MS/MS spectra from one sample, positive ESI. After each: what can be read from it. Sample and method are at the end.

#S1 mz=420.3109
107.0874	6
119.0484	10	C8H7O+
119.0881	6
123.0440	19	C7H7O2+
131.0882	7
136.0756	100	C8H10NO+
147.0426	6
148.0460	8
149.0118	6
165.0547	42	C9H9O3+
165.0832	7
175.9857	5
182.0859	12
215.1770	5
ID: Likely Tyr-C16:0, CCCCCCCCCCCCCCCC(=O)NC(Cc1ccc(O)cc1)C(=O)O or a close isomer (C25H41NO4, [M+H]+). It comes off at 450 s.
Chance of each structure for C25H41NO4 [M+H]+: Tyr-C16:0, CCCCCCCCCCCCCCCC(=O)NC(Cc1ccc(O)cc1)C(=O)O: 0.14 | none of these: 0.86

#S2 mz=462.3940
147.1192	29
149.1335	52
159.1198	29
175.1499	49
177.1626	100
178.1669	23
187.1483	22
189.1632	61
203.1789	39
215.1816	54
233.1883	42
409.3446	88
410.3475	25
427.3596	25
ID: No confident formula. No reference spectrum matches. It comes off at 449 s.

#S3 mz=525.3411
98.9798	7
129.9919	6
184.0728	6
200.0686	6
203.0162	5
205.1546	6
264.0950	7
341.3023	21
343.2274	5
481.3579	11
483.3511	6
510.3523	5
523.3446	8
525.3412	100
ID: No confident formula. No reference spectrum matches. It comes off at 444 s.

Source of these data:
Species: Mus musculus
Mass spectrometer: impact
Sample: material: caecum tissue; extract: methanol-water (1:1); health: healthy; method: C18 RP-UHPLC, Bruker Maxis Impact, positive ESI
Study: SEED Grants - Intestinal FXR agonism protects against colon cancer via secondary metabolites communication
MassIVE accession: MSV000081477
